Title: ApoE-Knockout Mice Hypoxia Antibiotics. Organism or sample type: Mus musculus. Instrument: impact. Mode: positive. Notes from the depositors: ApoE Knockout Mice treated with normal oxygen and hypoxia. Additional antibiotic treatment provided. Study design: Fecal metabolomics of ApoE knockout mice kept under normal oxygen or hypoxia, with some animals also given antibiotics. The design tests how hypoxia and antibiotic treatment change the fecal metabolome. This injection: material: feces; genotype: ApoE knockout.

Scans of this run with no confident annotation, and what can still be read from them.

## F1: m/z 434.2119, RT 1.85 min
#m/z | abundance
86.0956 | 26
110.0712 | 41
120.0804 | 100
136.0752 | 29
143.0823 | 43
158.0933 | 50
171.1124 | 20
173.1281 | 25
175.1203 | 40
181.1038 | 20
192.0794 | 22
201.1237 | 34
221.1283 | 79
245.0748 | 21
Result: Fragments with one fitting formula: 120.0804 C8H10N+, 86.0956 C5H12N+. Formula candidates: C18H32N3O9+ (92% of fragment height).

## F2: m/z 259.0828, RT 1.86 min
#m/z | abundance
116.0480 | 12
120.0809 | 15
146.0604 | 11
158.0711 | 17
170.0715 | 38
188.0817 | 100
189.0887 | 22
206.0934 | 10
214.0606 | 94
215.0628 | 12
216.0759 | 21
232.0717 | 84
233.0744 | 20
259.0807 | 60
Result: Mass differences fit HCN to 232.0717. Formula candidates: C12H11N4O3+ (84% of fragment height). If right, neutral C12H10N4O3, [M+H]+. Assuming C12H11N4O3+: peaks explained: 232.0717 C11H10N3O3+, 216.0759 C11H10N3O2+, 214.0606 C11H8N3O2+, 188.0817 C10H10N3O+, 170.0715 C10H8N3+, 158.0711 C9H8N3+, 146.0604 C9H8NO+.

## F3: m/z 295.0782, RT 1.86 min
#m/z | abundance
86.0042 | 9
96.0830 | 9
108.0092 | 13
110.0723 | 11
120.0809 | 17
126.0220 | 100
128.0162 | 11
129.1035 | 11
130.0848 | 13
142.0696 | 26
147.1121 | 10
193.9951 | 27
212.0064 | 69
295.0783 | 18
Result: Likely formula C10H18N2O4S2 ([M+H]+, ion C10H19N2O4S2+). This scan alone may not settle the call.
Ranked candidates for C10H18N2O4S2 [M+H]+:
- CCC(C)C1=NC(C(=O)NCCS(=O)(=O)O)CS1: 0.34
- none of these: 0.66
Fragment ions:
- 120.0809 C8H10N+
- 126.0220 C2H8NO3S+
- 128.0162 C5H6NOS+
- 142.0696 C7H12NS+
- 147.1121 C6H15N2O2+
- 193.9951 C5H8NO3S2+
- 212.0064 C8H8N2OS2+•
- 295.0783 precursor

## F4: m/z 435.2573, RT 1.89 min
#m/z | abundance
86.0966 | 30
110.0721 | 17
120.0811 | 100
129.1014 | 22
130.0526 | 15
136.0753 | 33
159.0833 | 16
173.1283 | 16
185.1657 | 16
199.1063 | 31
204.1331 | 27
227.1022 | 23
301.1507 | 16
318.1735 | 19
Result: Fragments with one fitting formula: 120.0811 C8H10N+, 86.0966 C5H12N+.

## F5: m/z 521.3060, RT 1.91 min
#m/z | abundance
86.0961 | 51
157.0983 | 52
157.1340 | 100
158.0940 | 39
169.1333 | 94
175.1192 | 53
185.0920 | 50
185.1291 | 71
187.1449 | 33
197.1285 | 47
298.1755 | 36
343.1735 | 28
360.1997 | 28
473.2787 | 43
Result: Fragments with one fitting formula: 86.0961 C5H12N+.

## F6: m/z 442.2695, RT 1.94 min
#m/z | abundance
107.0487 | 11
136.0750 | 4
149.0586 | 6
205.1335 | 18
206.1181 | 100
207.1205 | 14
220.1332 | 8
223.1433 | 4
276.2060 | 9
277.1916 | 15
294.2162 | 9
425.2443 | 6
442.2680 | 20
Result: Likely formula C25H35N3O4 ([M+H]+, ion C25H36N3O4+).
Ranked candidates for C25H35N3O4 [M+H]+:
- NCCCCN(CCCNC(=O)CCc1ccc(O)cc1)C(=O)CCc1ccc(O)cc1 (in silico): 0.11
- O=C(CCc1ccc(O)cc1)NCCCCNCCCNC(=O)CCc1ccc(O)cc1 (in silico): 0.05
- none of these: 0.84
Fragment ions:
- 107.0487 C7H7O+
- 136.0750 C8H10NO+
- 205.1335 C12H17N2O+
- 206.1181 C12H16NO2+
- 220.1332 C13H18NO2+
- 223.1433 C12H19N2O2+
- 276.2060 C16H26N3O+
- 277.1916 C16H25N2O2+
- 294.2162 C16H28N3O2+
- 425.2443 C25H33N2O4+ loss of NH3
- 442.2680 precursor

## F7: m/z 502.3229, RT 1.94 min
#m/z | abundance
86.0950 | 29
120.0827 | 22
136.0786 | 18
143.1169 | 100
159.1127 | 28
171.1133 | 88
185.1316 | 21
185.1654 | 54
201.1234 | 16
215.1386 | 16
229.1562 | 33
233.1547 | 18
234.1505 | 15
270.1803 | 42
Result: Best ion formula, uncertain: C23H44N5O7+.
Fragment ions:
- 159.1127 C7H15N2O2+
- 171.1133 C8H15N2O2+
- 185.1316 C14H17+
- 185.1654 C10H21N2O+
- 201.1234 C9H17N2O3+
- 215.1386 C10H19N2O3+
- 229.1562 C11H21N2O3+
- 233.1547 C15H21O2+
- 234.1505 C14H20NO2+
- 270.1803 C13H24N3O3+

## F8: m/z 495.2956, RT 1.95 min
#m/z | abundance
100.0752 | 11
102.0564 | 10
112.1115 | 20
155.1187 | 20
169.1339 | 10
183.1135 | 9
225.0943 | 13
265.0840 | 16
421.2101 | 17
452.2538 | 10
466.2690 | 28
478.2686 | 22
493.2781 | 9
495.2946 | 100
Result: Likely formula C28H38N4O4 ([M+H]+, ion C28H39N4O4+). This scan alone may not settle the call.
Ranked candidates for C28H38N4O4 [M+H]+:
- O=C1CC2NCCCNCCCCN(CCCN1)C(=O)CCc1ccc(O)c(c1)Oc1ccc2cc1 (in silico): 0.11
- O=C1CC2NCCCNCCCCN(CCCN1)C(=O)C(Cc1ccc(O)cc1)c1cc2ccc1O (in silico): 0.03
- none of these: 0.86
Fragment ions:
- 100.0752 C5H10NO+
- 112.1115 C7H14N+
- 155.1187 C8H15N2O+
- 169.1339 C9H17N2O+
- 183.1135 C9H15N2O2+
- 265.0840 C15H11N3O2+•
- 421.2101 C25H29N2O4+ loss of C3H10N2
- 452.2538 C26H34N3O4+ loss of C2H5N
- 466.2690 C27H36N3O4+ loss of CH3N
- 478.2686 C28H36N3O4+ loss of NH3
- 495.2946 precursor

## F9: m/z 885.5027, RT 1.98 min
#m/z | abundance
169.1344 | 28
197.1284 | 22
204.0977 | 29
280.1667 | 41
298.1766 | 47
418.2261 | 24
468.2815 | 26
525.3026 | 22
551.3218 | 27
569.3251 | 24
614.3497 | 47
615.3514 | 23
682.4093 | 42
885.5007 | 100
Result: Fragments with one fitting formula: 169.1344 C9H17N2O+.

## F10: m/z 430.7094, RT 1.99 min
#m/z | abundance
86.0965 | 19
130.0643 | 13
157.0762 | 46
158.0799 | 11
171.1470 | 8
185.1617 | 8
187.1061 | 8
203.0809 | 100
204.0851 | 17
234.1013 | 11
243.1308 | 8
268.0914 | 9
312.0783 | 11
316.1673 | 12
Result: Fragments with one fitting formula: 157.0762 C10H9N2+, 86.0965 C5H12N+.

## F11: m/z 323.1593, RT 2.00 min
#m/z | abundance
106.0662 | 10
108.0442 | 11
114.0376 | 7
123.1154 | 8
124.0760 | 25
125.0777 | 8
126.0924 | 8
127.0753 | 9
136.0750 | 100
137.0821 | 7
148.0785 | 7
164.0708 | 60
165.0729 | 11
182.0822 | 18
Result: Best ion formula, uncertain: C16H23N2O5+.
Fragment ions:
- 106.0662 C7H8N+
- 108.0442 C6H6NO+
- 124.0760 C7H10NO+
- 126.0924 C7H12NO+
- 127.0753 C7H11O2+
- 136.0750 C8H10NO+
- 164.0708 C9H10NO2+
- 182.0822 C9H12NO3+

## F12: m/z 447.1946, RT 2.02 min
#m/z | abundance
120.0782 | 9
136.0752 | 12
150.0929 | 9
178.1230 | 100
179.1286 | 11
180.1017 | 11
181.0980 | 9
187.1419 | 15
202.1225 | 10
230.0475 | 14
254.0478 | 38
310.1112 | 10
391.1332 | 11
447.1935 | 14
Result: Mass differences fit C4H8 to 391.1332.

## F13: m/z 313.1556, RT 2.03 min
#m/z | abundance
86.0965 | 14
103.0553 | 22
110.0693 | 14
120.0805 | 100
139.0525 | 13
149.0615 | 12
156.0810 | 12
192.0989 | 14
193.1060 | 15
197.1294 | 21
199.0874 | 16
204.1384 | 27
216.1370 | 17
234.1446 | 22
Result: Likely formula C18H20N2O3 ([M+H]+, ion C18H21N2O3+). This scan alone may not settle the call.
Ranked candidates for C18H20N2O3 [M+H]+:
- Phe-Phe, NC(Cc1ccccc1)C(=O)NC(Cc1ccccc1)C(=O)O: 0.45
- Cc1ccc(NC(=O)NC(Cc2ccccc2)C(=O)O)cc1C: 0.03
- none of these: 0.52
Fragment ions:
- 86.0965 C5H12N+
- 103.0553 C8H7+
- 120.0805 C8H10N+
- 156.0810 C11H10N+
- 197.1294 C10H17N2O2+
- 199.0874 C12H11N2O+
- 204.1384 C13H18NO+

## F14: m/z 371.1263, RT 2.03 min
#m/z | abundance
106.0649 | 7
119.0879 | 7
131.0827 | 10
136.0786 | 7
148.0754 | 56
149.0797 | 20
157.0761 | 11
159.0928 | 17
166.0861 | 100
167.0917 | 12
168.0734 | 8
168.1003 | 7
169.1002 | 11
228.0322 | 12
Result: Fragments with one fitting formula: 157.0761 C10H9N2+, 106.0649 C7H8N+.

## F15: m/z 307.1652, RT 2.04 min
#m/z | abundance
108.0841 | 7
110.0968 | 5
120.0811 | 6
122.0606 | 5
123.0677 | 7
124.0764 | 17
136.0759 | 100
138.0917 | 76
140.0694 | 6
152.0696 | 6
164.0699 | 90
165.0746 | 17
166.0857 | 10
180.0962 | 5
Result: Best ion formula, uncertain: C16H23N2O4+. This scan alone may not settle the call.
Fragment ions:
- 110.0968 C7H12N+
- 120.0811 C8H10N+
- 122.0606 C7H8NO+
- 124.0764 C7H10NO+
- 136.0759 C8H10NO+
- 138.0917 C8H12NO+
- 164.0699 C9H10NO2+
- 166.0857 C9H12NO2+

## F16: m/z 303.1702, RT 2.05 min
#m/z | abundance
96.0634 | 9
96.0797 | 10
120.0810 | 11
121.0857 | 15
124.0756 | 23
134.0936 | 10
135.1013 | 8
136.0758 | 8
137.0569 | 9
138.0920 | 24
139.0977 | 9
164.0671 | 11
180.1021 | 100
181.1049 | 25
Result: Best ion formula, uncertain: C17H23N2O3+.
Fragment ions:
- 120.0810 C8H10N+
- 121.0857 C5H13O3+
- 124.0756 C7H10NO+
- 135.1013 C6H15O3+
- 136.0758 C8H10NO+
- 138.0920 C8H12NO+
- 180.1021 C10H14NO2+

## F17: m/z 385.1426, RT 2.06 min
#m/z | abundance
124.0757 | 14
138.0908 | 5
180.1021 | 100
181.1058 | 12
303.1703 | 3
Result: Formula candidates: C17H25N2O6S+ (90% of fragment height).

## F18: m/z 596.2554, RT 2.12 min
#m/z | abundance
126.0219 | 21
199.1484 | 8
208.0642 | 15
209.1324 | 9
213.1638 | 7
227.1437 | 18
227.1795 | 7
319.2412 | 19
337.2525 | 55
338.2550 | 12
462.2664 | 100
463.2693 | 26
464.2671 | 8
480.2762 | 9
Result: [M+H]+ of C26H45NO10S2; a weak lead is 3-Sulfocholyltaurine, CC(CCC(=O)NCCS(=O)(=O)O)C1CCC2C3C(O)CC4CC(OS(=O)(=O)O)CCC4(C)C3CC(O)C12C or something close to it. Likely class: Steroids and steroid derivatives.
Ranked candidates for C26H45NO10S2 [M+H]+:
- 3-Sulfocholyltaurine, CC(CCC(=O)NCCS(=O)(=O)O)C1CCC2C3C(O)CC4CC(OS(=O)(=O)O)CCC4(C)C3CC(O)C12C: 0.40
- CC(CCC(=O)NCCS(=O)(=O)O)C1CCC2C3C(OS(=O)(=O)O)CC4CC(O)CCC4(C)C3CC(O)C12C: 0.13
- CC(CCC(=O)NCCS(=O)(=O)O)C1CCC2C3C(OS(=O)(=O)O)C(O)C4CC(O)CCC4(C)C3CCC12C: 0.06
- none of these: 0.41
Fragment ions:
- 126.0219 C2H8NO3S+
- 199.1484 C15H19+
- 208.0642 C7H14NO4S+
- 209.1324 C16H17+
- 213.1638 C16H21+
- 227.1437 C16H19O+
- 227.1795 C17H23+
- 319.2412 C24H31+
- 337.2525 C24H33O+

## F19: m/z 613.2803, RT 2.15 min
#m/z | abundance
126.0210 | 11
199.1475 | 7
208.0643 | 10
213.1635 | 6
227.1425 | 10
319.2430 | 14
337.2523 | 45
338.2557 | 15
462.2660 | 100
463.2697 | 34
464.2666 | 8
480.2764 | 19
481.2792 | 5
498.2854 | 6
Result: [M+NH4]+ of C26H45NO10S2; a weak lead is 3-Sulfocholyltaurine, CC(CCC(=O)NCCS(=O)(=O)O)C1CCC2C3C(O)CC4CC(OS(=O)(=O)O)CCC4(C)C3CC(O)C12C or something close to it. Likely class: Steroids and steroid derivatives.
Ranked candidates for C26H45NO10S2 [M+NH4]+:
- 3-Sulfocholyltaurine, CC(CCC(=O)NCCS(=O)(=O)O)C1CCC2C3C(O)CC4CC(OS(=O)(=O)O)CCC4(C)C3CC(O)C12C: 0.28
- CC(CCC(=O)NCCS(=O)(=O)O)C1CCC2C3C(OS(=O)(=O)O)CC4CC(O)CCC4(C)C3CC(O)C12C: 0.14
- CC(CCC(=O)NCCS(=O)(=O)O)C1CCC2C3C(O)CC4CC(O)CCC4(C)C3CC(OS(=O)(=O)O)C12C (in silico): 0.03
- none of these: 0.55
Fragment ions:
- 199.1475 C15H19+
- 208.0643 C7H14NO4S+
- 213.1635 C16H21+
- 227.1425 C16H19O+

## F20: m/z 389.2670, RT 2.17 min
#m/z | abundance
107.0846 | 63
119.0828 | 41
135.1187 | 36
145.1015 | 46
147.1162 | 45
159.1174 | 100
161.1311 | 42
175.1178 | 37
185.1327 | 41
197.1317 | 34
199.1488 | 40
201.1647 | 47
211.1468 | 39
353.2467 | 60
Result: Mass differences fit 2 H2O to 353.2467. Fragments with one fitting formula: 159.1174 C12H15+, 145.1015 C11H13+.

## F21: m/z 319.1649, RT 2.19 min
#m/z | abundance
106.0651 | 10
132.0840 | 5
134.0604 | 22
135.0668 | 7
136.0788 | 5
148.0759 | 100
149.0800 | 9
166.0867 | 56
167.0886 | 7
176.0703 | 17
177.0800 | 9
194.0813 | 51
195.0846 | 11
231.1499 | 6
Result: Likely formula C17H22N2O4 ([M+H]+, ion C17H23N2O4+).
Fragment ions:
- 106.0651 C7H8N+
- 134.0604 C8H8NO+
- 148.0759 C9H10NO+
- 166.0867 C9H12NO2+
- 176.0703 C10H10NO2+
- 194.0813 C10H12NO3+
- 231.1499 C14H19N2O+ loss of C3H4O3

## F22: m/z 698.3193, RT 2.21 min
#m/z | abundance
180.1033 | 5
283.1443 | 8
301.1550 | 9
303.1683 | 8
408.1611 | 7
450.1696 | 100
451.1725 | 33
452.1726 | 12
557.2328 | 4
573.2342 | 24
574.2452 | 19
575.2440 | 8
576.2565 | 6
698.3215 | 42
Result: Likely formula C35H47N5O8S ([M+H]+, ion C35H48N5O8S+).
Ranked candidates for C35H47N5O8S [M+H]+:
- C=CC1=C(C)C(Cc2[nH]c(Cc3[nH]c(CC4NC(=O)C(CC)=C4C)c(C)c3CCC(=O)O)c(CCC(=O)NCCS(=O)(=O)O)c2C)NC1=O (in silico): 0.15
- none of these: 0.85
Fragment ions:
- 180.1033 C10H14NO2+
- 698.3215 precursor

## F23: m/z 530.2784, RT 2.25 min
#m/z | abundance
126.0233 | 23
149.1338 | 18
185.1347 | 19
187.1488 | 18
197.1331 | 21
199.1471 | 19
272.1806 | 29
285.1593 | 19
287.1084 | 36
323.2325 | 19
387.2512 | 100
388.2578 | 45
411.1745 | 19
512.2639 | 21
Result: Best ion formula, uncertain: C26H44NO8S+.
Fragment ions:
- 187.1488 C14H19+
- 197.1331 C15H17+
- 199.1471 C15H19+
- 285.1593 C14H23NO5+•
- 287.1084 C20H15O2+
- 387.2512 C24H35O4+

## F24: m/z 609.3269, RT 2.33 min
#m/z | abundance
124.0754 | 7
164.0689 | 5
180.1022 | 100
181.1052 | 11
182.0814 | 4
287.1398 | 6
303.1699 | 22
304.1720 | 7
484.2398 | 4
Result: Likely formula C33H44N4O7 ([M+H]+, ion C33H45N4O7+). Likely class: Tetrapyrroles and derivatives.
Ranked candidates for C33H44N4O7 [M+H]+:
- CCC1=C(C)C(Cc2[nH]c(Cc3[nH]c(CC4NC(=O)C(C)=C4CCO)c(C)c3CCC(=O)O)c(CCC(=O)O)c2C)NC1=O: 0.30
- CC=C1C(=O)NC(Cc2[nH]c(Cc3[nH]c(=CC4NC(=O)C(C)C4CC)c(=CO)c3CCC(=O)O)c(CCC(=O)O)c2C)C1C: 0.04
- CCC1C(=O)NC(Cc2[nH]c(Cc3[nH]c(C=C4NC(=O)C(C)C4CC)c(C)c3CCC(=O)O)c(CCC(=O)O)c2C)C1=CO: 0.04
- none of these: 0.62
Fragment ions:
- 124.0754 C7H10NO+
- 180.1022 C10H14NO2+
- 182.0814 C9H12NO3+
- 287.1398 C16H19N2O3+
- 303.1699 C17H23N2O3+

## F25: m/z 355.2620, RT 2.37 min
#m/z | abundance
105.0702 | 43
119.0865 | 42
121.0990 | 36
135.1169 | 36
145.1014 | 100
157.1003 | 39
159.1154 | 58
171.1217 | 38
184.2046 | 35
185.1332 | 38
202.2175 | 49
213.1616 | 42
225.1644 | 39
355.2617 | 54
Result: The ion is C24H35O2+. May be an in-source fragment.

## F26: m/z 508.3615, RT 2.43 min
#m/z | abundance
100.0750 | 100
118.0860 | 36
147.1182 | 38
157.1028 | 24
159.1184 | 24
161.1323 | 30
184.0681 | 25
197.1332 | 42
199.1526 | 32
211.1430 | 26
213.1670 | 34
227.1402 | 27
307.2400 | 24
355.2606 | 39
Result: [M+H]+ of C29H49NO6; a weak lead is Val-CA, CC(C)C(NC(=O)CCC(C)C1CCC2C3C(O)CC4CC(O)CCC4(C)C3CC(O)C12C)C(=O)O or something close to it.

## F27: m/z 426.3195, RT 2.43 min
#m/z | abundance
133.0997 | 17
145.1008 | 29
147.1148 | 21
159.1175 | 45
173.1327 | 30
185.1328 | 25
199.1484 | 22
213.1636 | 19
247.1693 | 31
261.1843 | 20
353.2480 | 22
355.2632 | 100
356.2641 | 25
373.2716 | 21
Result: Likely formula C24H40O5 ([M+NH4]+, ion C24H44NO5+). Likely class: Steroids and steroid derivatives.
Ranked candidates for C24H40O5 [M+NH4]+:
- 1beta,3alpha,7alpha-Trihydroxy-5beta-cholan-24-oic Acid, CC(CCC(=O)O)C1CCC2C3C(O)CC4CC(O)CC(O)C4(C)C3CCC12C: 0.05
- CC(CCC(=O)O)C1CC(O)C2C3CCC4CC(O)CCC4(C)C3C(O)CC12C: 0.04
- avicholic acid, CC(CCC(=O)O)C1C(O)CC2C3C(O)CC4CC(O)CCC4(C)C3CCC21C: 0.04
- none of these: 0.87
Fragment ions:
- 145.1008 C11H13+
- 159.1175 C12H15+
- 173.1327 C13H17+
- 185.1328 C14H17+
- 199.1484 C15H19+
- 213.1636 C16H21+
- 355.2632 C24H35O2+ loss of H9NO3

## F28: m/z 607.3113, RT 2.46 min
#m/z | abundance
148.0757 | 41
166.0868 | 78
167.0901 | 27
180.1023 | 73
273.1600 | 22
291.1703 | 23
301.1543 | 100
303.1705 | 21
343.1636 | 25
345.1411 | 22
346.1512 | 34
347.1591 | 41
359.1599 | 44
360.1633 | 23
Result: Likely formula C33H42N4O7 ([M+H]+, ion C33H43N4O7+). Likely class: Tetrapyrroles and derivatives.
Fragment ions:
- 148.0757 C9H10NO+
- 166.0868 C9H12NO2+
- 180.1023 C10H14NO2+
- 273.1600 C16H21N2O2+
- 291.1703 C16H23N2O3+
- 301.1543 C17H21N2O3+
- 303.1705 C17H23N2O3+
- 345.1411 C13H21N4O7+
- 346.1512 C18H22N2O5+•
- 347.1591 C18H23N2O5+
- 359.1599 C19H23N2O5+
- 360.1633 C14H24N4O7+•

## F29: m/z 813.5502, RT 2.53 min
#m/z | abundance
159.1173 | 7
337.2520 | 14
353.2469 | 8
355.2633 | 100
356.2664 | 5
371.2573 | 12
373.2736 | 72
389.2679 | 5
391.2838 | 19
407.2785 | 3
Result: Best ion formula, uncertain: C48H77O10+. This scan alone may not settle the call.
Fragment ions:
- 159.1173 C12H15+
- 337.2520 C24H33O+
- 353.2469 C24H33O2+
- 355.2633 C24H35O2+
- 371.2573 C24H35O3+
- 373.2736 C24H37O3+
- 389.2679 C24H37O4+
- 391.2838 C24H39O4+
